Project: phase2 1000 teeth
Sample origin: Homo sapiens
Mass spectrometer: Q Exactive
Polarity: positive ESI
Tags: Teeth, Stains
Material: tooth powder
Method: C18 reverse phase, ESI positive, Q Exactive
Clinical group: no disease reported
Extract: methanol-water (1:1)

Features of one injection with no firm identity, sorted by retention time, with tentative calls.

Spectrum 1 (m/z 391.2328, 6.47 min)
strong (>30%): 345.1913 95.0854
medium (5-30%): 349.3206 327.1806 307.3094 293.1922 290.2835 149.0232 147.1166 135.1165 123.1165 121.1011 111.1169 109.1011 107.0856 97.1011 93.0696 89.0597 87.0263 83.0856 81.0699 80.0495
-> Neutral losses: C2H6O to 345.1913. Low-mass fragments fit 147.1166 C11H15+, 135.1165 C10H15+, 123.1165 C9H15+, 121.1011 C9H13+, 111.1169 C8H15+, 109.1011 C8H13+, 107.0856 C8H11+, 97.1011 C7H13+, 95.0854 C7H11+, 93.0696 C7H9+, 89.0597 C4H9O2+, 83.0856 C6H11+, 81.0699 C6H9+, 80.0495 C5H6N+. Candidate ion formulas, none certain: C20H31N4O4+ (score 0.13, explains 81%).

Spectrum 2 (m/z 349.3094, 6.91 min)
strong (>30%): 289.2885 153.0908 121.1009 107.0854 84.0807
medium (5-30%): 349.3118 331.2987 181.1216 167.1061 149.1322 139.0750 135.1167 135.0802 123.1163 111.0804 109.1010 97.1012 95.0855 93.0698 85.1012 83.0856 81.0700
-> Neutral losses: C2H4O2 to 289.2885. Low-mass fragments fit 149.1322 C11H17+, 135.1167 C10H15+, 135.0802 C9H11O+, 123.1163 C9H15+, 121.1009 C9H13+, 111.0804 C7H11O+, 109.1010 C8H13+, 107.0854 C8H11+, 97.1012 C7H13+, 95.0855 C7H11+, 93.0698 C7H9+, 85.1012 C6H13+, 84.0807 C5H10N+, 83.0856 C6H11+, 81.0700 C6H9+.

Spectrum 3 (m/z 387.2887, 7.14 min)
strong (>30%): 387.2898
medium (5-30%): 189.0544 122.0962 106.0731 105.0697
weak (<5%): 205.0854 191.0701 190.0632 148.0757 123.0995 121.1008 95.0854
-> Best ion formula, uncertain: C25H39O3+. Possibly formed in the source.
Fragment ions: 105.0697 = C8H9+; 189.0544 = C11H9O3+; 191.0701 = C11H11O3+; 205.0854 = C12H13O3+; 387.2898 = C25H39O3+ (precursor)

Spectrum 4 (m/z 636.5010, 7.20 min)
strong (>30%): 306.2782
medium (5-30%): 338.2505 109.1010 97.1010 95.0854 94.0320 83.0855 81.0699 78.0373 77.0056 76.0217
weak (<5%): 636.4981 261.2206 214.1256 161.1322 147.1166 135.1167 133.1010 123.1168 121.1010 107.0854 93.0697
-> Low-mass fragments fit 109.1010 C8H13+, 97.1010 C7H13+, 95.0854 C7H11+, 83.0855 C6H11+, 81.0699 C6H9+. Candidate ion formulas, none certain: C38H70NO4S+ (score 0.10, explains 100%).

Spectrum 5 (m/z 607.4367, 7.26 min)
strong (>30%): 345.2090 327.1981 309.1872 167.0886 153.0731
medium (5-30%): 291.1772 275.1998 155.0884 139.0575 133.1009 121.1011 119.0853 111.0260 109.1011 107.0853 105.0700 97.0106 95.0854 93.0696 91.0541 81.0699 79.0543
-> Low-mass fragments fit 133.1009 C10H13+, 121.1011 C9H13+, 119.0853 C9H11+, 109.1011 C8H13+, 107.0853 C8H11+, 105.0700 C8H9+, 95.0854 C7H11+, 93.0696 C7H9+, 91.0541 C7H7+, 81.0699 C6H9+, 79.0543 C6H7+. Candidate ion formulas, none certain: C36H63O5S+ (score 0.40, explains 100%).

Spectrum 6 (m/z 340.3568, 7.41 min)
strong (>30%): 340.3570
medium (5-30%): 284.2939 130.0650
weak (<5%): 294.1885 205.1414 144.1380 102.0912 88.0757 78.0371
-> Best ion formula, uncertain: C22H46NO+.

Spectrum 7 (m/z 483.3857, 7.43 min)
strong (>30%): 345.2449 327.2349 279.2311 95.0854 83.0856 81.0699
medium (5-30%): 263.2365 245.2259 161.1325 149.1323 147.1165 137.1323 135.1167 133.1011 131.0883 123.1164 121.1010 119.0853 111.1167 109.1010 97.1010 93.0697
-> Best ion formula, uncertain: C29H55O3S+.
Fragment ions: 81.0699 = C6H9+; 83.0856 = C6H11+; 93.0697 = C7H9+; 95.0854 = C7H11+; 97.1010 = C7H13+; 109.1010 = C8H13+; 111.1167 = C8H15+; 119.0853 = C9H11+; 121.1010 = C9H13+; 123.1164 = C9H15+; 131.0883 = C7H15S+; 133.1011 = C10H13+; 135.1167 = C10H15+; 137.1323 = C10H17+; 147.1165 = C11H15+; 149.1323 = C11H17+; 161.1325 = C12H17+; 245.2259 = C18H29+; 263.2365 = C18H31O+; 279.2311 = C18H31O2+; 327.2349 = C19H35O2S+; 345.2449 = C19H37O3S+

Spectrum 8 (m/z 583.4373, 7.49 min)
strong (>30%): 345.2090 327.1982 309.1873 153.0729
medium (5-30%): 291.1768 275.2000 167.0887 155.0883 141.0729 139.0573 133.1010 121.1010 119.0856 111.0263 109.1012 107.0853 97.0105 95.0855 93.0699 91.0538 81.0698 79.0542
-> Low-mass fragments fit 133.1010 C10H13+, 121.1010 C9H13+, 119.0856 C9H11+, 109.1012 C8H13+, 107.0853 C8H11+, 95.0855 C7H11+, 93.0699 C7H9+, 91.0538 C7H7+, 81.0698 C6H9+, 79.0542 C6H7+. Candidate ion formulas, none certain: C34H63O5S+ (score 0.38, explains 100%).
